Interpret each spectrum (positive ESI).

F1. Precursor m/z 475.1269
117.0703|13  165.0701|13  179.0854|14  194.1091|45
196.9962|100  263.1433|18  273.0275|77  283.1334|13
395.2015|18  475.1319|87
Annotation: Low-mass fragments fit 117.0703 C9H9+. Tentative formulas, best first: C23H24ClN2O7+ (88% of fragment height). Eluted at 11.0 min.

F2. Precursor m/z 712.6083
81.0705|36[C6H9+]  83.0861|14[C6H11+]  85.1018|18[C6H13+]  95.0860|100[C7H11+]
109.1016|21[C8H13+]  425.3260|26[C25H45O5+]  439.3419|91[C26H47O5+]  453.3575|67[C27H49O5+]
537.4882|43[C34H65O4+]  565.5195|16[C36H69O4+]
Annotation: Ion formula probably C42H82NO7+. Eluted at 11.0 min.

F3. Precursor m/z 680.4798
89.0603|20  133.0860|11  327.0782|15[C18H16O4P+]  383.1407|32[C22H24O4P+]
439.2032|54[C26H32O4P+]  495.2660|100[C30H40O4P+]  551.3287|50[C34H48O4P+]  583.4429|7
607.3912|55[C38H56O4P+]  663.4542|33[C42H64O4P+]
Annotation: Likely Tris(2,4-di-tert-butylphenyl)phosphate, CC(C)(C)c1ccc(OP(=O)(Oc2ccc(C(C)(C)C)cc2C(C)(C)C)Oc2ccc(C(C)(C)C)cc2C(C)(C)C)c(C(C)(C)C)c1 or a close isomer (C42H63O4P, [M+NH4]+). (p = 0.89). Eluted at 11.0 min.
Possible structures for C42H63O4P [M+NH4]+ (probability): Tris(2,4-di-tert-butylphenyl)phosphate, CC(C)(C)c1ccc(OP(=O)(Oc2ccc(C(C)(C)C)cc2C(C)(C)C)Oc2ccc(C(C)(C)C)cc2C(C)(C)C)c(C(C)(C)C)c1, p=0.41; not listed, p=0.59

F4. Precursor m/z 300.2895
81.0705|9[C6H9+]  89.0602|16  95.0860|17[C7H11+]  103.0394|100
109.1015|9[C8H13+]  133.0861|13  282.2790|14[C18H36NO+]  283.1763|10
283.2631|72[C18H35O2+]  300.2899|62[C18H38NO2+ precursor]
Annotation: The ion is C18H38NO2+. Possibly formed in the source. (p = 0.98). Eluted at 11.0 min.

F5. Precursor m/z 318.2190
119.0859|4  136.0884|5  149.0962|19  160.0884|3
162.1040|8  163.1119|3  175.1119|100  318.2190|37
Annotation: Ion formula probably C18H33KNO+. Another ion of the same compound would help confirm this. Much of the strong signal is not assigned to this ion. Eluted at 11.0 min.

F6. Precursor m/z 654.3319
83.0498|7[C5H7O+]  147.1168|11[C11H15+]  239.0466|5[C11H12O4P+]  337.0235|35[C11H15O8P2+]
393.0861|18[C15H23O8P2+]  469.1176|12[C21H27O8P2+]  525.1801|46[C25H35O8P2+]  581.2428|100[C29H43O8P2+]
637.3054|85[C33H51O8P2+]
Annotation: [M+NH4]+ of C33H50O8P2; best candidate, uncertain: CC(C)(C)c1ccc(OP2(=O)OCC3(CO2)COP(=O)(Oc2ccc(C(C)(C)C)cc2C(C)(C)C)OC3)c(C(C)(C)C)c1. Class: Organic phosphoric acids and derivatives. (p = 0.66). Eluted at 11.0 min.
Possible structures for C33H50O8P2 [M+NH4]+ (probability): CC(C)(C)c1ccc(OP2(=O)OCC3(CO2)COP(=O)(Oc2ccc(C(C)(C)C)cc2C(C)(C)C)OC3)c(C(C)(C)C)c1, p=0.66; not listed, p=0.34

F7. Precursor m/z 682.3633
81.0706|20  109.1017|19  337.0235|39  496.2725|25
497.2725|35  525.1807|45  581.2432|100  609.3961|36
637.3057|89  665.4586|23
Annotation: Precursor loses C2H7N to 637.3057. Low-mass fragments fit 109.1017 C8H13+. Eluted at 11.0 min.

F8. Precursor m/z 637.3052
83.0498|11[C5H7O+]  91.0548|3  147.1169|15[C11H15+]  239.0468|7[C11H12O4P+]
337.0237|42[C11H15O8P2+]  393.0862|19[C15H23O8P2+]  469.1187|14[C21H27O8P2+]  525.1807|44[C25H35O8P2+]
581.2431|100[C29H43O8P2+]  637.3049|30[C33H51O8P2+ precursor]
Annotation: [M+H]+ of C33H50O8P2; best candidate, uncertain: CC(C)(C)c1ccc(OP2(=O)OCC3(CO2)COP(=O)(Oc2ccc(C(C)(C)C)cc2C(C)(C)C)OC3)c(C(C)(C)C)c1. (p = 0.64). Eluted at 11.1 min.
Possible structures for C33H50O8P2 [M+H]+ (probability): CC(C)(C)c1ccc(OP2(=O)OCC3(CO2)COP(=O)(Oc2ccc(C(C)(C)C)cc2C(C)(C)C)OC3)c(C(C)(C)C)c1, p=0.64; not listed, p=0.36

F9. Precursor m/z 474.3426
81.0705|7[C6H9+]  83.0861|11[C6H11+]  85.1018|9[C6H13+]  95.0860|11[C7H11+]
97.1016|12[C7H13+]  111.1171|7[C8H15+]  113.0964|10[C7H13O+]  159.0652|100[C7H11O4+]
299.2580|19[C18H35O3+]  397.2949|86[C23H41O5+]
Annotation: Ion formula probably C25H48NO7+. Eluted at 11.1 min.

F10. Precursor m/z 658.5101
85.1018|15[C6H13+]  87.0447|10[C4H7O2+]  89.0603|100[C4H9O2+]  95.0862|6[C7H11+]
97.1016|5[C7H13+]  109.1015|5[C8H13+]  117.0913|7[C6H13O2+]  133.0860|54[C6H13O3+]
177.1125|19[C8H17O4+]  641.4812|5
Annotation: [M+NH4]+ of C33H68O11; a weak lead is C13-Alcohol-10-ethoxylate, CCCCCCCCCCCCCOCCOCCOCCOCCOCCOCCOCCOCCOCCOCCO or something close to it. (p = 0.52). Eluted at 11.1 min.
Possible structures for C33H68O11 [M+NH4]+ (probability): C13-Alcohol-10-ethoxylate, CCCCCCCCCCCCCOCCOCCOCCOCCOCCOCCOCCOCCOCCOCCO, p=0.41; CC(C)CCCCCCCCCCOCCOCCOCCOCCOCCOCCOCCOCCOCCOCCO, p=0.05; not listed, p=0.54

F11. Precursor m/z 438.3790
85.1017|11[C6H13+]  87.0923|16  89.0603|100  95.0861|7[C7H11+]
133.0861|75  151.0966|7[C6H15O4+]  177.1124|11  195.1226|6[C8H19O5+]
239.1489|78[C10H23O6+]  421.3531|10[C23H49O6+]
Annotation: C23H52NO6+; most likely C23H48O6 as [M+NH4]+. No structure assigned. Class: Organooxygen compounds. (p = 0.86). Eluted at 11.1 min.
Possible structures for C23H48O6 [M+NH4]+ (probability): 2-[2-[2-[2-(2-tridecoxyethoxy)ethoxy]ethoxy]ethoxy]ethanol, CCCCCCCCCCCCCOCCOCCOCCOCCOCCO, p=0.13; CCCCCCCCCCCC(C)OCCOCCOCCOCCOCCO (in silico), p=0.08; CCCCCCCC(CCCCC)OCCOCCOCCOCCOCCO, p=0.03; not listed, p=0.76

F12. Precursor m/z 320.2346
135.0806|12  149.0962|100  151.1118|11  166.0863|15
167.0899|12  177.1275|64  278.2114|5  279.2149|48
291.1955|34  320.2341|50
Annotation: Low-mass fragments fit 151.1118 C10H15O+, 149.0962 C10H13O+, 135.0806 C9H11O+. Eluted at 11.1 min.

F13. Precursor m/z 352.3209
81.0705|63[C6H9+]  83.0862|26[C6H11+]  95.0861|67[C7H11+]  97.1017|15[C7H13+]
109.1016|42[C8H13+]  121.1015|16[C9H13+]  123.1171|26[C9H15+]  317.2839|21[C22H37O+]
335.2946|100[C22H39O2+]  352.3219|27[C22H42NO2+ precursor]
Annotation: Tentatively the lipid FA 22:3 (C22H38O2, [M+NH4]+). (p = 0.55). Eluted at 11.1 min.

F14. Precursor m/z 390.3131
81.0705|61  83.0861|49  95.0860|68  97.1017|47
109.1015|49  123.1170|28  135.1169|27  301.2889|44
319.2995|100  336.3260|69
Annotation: Low-mass fragments fit 135.1169 C10H15+, 123.1170 C9H15+, 109.1015 C8H13+, 97.1017 C7H13+, 95.0860 C7H11+, 83.0861 C6H11+, 81.0705 C6H9+. Eluted at 11.1 min.

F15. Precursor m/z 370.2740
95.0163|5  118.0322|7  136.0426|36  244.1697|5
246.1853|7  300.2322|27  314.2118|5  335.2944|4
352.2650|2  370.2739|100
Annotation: Ion formula probably C24H36NO2+. Eluted at 11.2 min.

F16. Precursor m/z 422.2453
265.0623|70[C13H14O4P+]  335.1406|54[C18H24O4P+]  405.2190|100[C23H34O4P+]
Annotation: Ion formula probably C23H37NO4P+. Another ion of the same compound would help confirm this. (p = 0.77). Eluted at 11.2 min.

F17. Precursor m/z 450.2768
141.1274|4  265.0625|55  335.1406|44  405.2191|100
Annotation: Precursor loses C2H7N to 405.2191. Tentative formulas, best first: C25H41NO4P+ (96% of fragment height). Eluted at 11.2 min.

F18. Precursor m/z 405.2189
167.0857|6[C13H11+]  265.0625|100[C13H14O4P+]  335.1407|61[C18H24O4P+]  405.2192|59[C23H34O4P+ precursor]
Annotation: C23H34O4P+; most likely C23H33O4P as [M+H]+. No structure assigned. (p = 0.79). Eluted at 11.2 min.
Possible structures for C23H33O4P [M+H]+ (probability): CCC(C)(C)c1ccc(OP(=O)(OC)Oc2ccc(C(C)(C)CC)cc2)cc1 (in silico), p=0.18; not listed, p=0.82

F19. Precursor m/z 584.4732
83.0861|5[C6H11+]  85.1018|15[C6H13+]  87.0447|6[C4H7O2+]  89.0603|100[C4H9O2+]
97.1017|6[C7H13+]  133.0861|59[C6H13O3+]  177.1122|18[C8H17O4+]  285.2787|8[C18H37O2+]
371.2275|6[C16H35O9+]  567.4467|11[C30H63O9+]
Annotation: [M+NH4]+ of C30H62O9; a weak lead is CCCCCCCCCCCCCCOCCOCCOCCOCCOCCOCCOCCOCCO or something close to it. (p = 0.65). Eluted at 11.3 min.
Possible structures for C30H62O9 [M+NH4]+ (probability): CCCCCCCCCCCCCCOCCOCCOCCOCCOCCOCCOCCOCCO, p=0.65; not listed, p=0.35

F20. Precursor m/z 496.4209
83.0862|4[C6H11+]  85.1018|17[C6H13+]  89.0603|100  97.1018|4[C7H13+]
111.1173|3  133.0861|51  177.1122|17  283.1751|16[C12H27O7+]
285.2790|7  479.3946|20[C26H55O7+]
Annotation: [M+NH4]+ of C26H54O7; a weak lead is 3,6,9,12,15,18-Hexaoxadotriacontan-1-ol, CCCCCCCCCCCCCCOCCOCCOCCOCCOCCOCCO or something close to it. Class: Organooxygen compounds. (p = 0.59). Eluted at 11.3 min.
Possible structures for C26H54O7 [M+NH4]+ (probability): 3,6,9,12,15,18-Hexaoxadotriacontan-1-ol, CCCCCCCCCCCCCCOCCOCCOCCOCCOCCOCCO, p=0.59; not listed, p=0.41

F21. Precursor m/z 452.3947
83.0862|4  85.1018|17[C6H13+]  89.0603|100  97.1017|4[C7H13+]
133.0861|56  151.0966|4[C6H15O4+]  177.1122|11  239.1490|23[C10H23O6+]
285.2789|5  435.3683|29[C24H51O6+]
Annotation: Likely CCCCCCCCCCCCCCOCCOCCOCCOCCOCCO or a close isomer (C24H50O6, [M+NH4]+). (p = 0.73). Eluted at 11.3 min.
Possible structures for C24H50O6 [M+NH4]+ (probability): CCCCCCCCCCCCCCOCCOCCOCCOCCOCCO, p=0.73; not listed, p=0.27

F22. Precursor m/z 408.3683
81.0192|6[CH5O4+]  85.1018|16[C6H13+]  89.0603|100  107.0707|7[C4H11O3+]
133.0861|43  151.0966|7[C6H15O4+]  177.1122|11  195.1228|40[C8H19O5+]
250.1776|5  391.3420|44[C22H47O5+]
Annotation: [M+NH4]+ of C22H46O5; a weak lead is 2-[2-[2-(2-tetradecoxyethoxy)ethoxy]ethoxy]ethanol, CCCCCCCCCCCCCCOCCOCCOCCOCCO or something close to it. (p = 0.68). Eluted at 11.4 min.
Possible structures for C22H46O5 [M+NH4]+ (probability): 2-[2-[2-(2-tetradecoxyethoxy)ethoxy]ethoxy]ethanol, CCCCCCCCCCCCCCOCCOCCOCCOCCO, p=0.68; not listed, p=0.32

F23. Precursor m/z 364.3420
83.0862|4  85.1018|17[C6H13+]  89.0603|100  97.1016|4
107.0707|6[C4H11O3+]  133.0861|30  151.0966|73[C6H15O4+]  347.3154|24[C20H43O4+]
Annotation: [M+NH4]+ of C20H42O4; a weak lead is 2-[2-(2-tetradecoxyethoxy)ethoxy]ethanol, CCCCCCCCCCCCCCOCCOCCOCCO or something close to it. (p = 0.61). Eluted at 11.4 min.
Possible structures for C20H42O4 [M+NH4]+ (probability): 2-[2-(2-tetradecoxyethoxy)ethoxy]ethanol, CCCCCCCCCCCCCCOCCOCCOCCO, p=0.61; not listed, p=0.39

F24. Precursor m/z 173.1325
91.0297|8  91.0548|8[C7H7+]  105.0703|6[C8H9+]  117.0702|9[C9H9+]
131.0857|58[C10H11+]  132.0558|19  145.1012|10[C11H13+]  146.0713|8
150.0664|7  173.1326|100[C13H17+ precursor]
Annotation: Ion formula probably C13H17+. (p = 0.87). Eluted at 11.4 min.

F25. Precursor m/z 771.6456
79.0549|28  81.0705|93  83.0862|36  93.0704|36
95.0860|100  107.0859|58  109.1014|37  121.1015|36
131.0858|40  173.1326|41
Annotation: Low-mass fragments fit 173.1326 C13H17+, 131.0858 C10H11+, 121.1015 C9H13+, 109.1014 C8H13+, 107.0859 C8H11+, 95.0860 C7H11+, 93.0704 C7H9+, 83.0862 C6H11+, 81.0705 C6H9+. Eluted at 11.4 min.

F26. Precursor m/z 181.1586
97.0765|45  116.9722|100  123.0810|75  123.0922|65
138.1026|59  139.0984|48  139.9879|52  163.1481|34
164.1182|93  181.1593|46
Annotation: Precursor loses H2O to 163.1481. Low-mass fragments fit 163.1481 C12H19+, 138.1026 C7H12N3+, 123.0922 C7H11N2+, 123.0810 C8H11O+. Eluted at 11.5 min.

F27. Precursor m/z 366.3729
81.0705|31[C6H9+]  83.0861|49[C6H11+]  95.0860|35[C7H11+]  97.1017|53[C7H13+]
109.1016|25[C8H13+]  135.1170|25[C10H15+]  323.2693|26  331.3360|31[C24H43+]
349.3466|44[C24H45O+]  366.3731|100[C24H48NO+ precursor]
Annotation: C24H48NO+; most likely C24H47NO as [M+H]+. No structure assigned. (p = 0.92). Eluted at 11.5 min.

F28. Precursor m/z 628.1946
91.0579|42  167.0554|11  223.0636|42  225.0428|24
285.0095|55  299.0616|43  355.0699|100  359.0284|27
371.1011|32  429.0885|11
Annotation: Reads as siloxane background ion. (p = 0.95). Eluted at 11.5 min.

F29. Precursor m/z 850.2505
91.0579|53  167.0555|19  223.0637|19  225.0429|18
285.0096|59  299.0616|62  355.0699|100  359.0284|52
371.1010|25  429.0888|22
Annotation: Reads as siloxane background ion. (p = 0.95). Eluted at 11.5 min.

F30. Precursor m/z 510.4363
83.0862|4  85.1018|17[C6H13+]  89.0603|100  97.1016|5[C7H13+]
133.0860|53  177.1122|16  283.1751|17[C12H27O7+]  299.2945|5
493.4100|18[C27H57O7+]
Annotation: [M+NH4]+ of C27H56O7; a weak lead is CCCCCCCCCCCCCCCOCCOCCOCCOCCOCCOCCO or something close to it. Class: Organooxygen compounds. (p = 0.51). Eluted at 11.6 min.
Possible structures for C27H56O7 [M+NH4]+ (probability): CCCCCCCCCCCCCCCOCCOCCOCCOCCOCCOCCO, p=0.51; not listed, p=0.49

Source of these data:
Sample origin: Pseudo-nitzschia australis
Instrument: Q Exactive
Preparation in this study: Cells extracted with 20% MeOH; supernatants enriched and desalted by PPL solid phase extraction. Q Exactive, top5 DDA MS/MS, positive mode.
Sample metadata: extract: 20% methanol; method: Q Exactive, positive mode, top5 DDA; material: cell extract
Study: Pseudonitzschia Cell Extracts 191228
Tags: Pseudo-Nitzschia, Metabolomics, GNPS
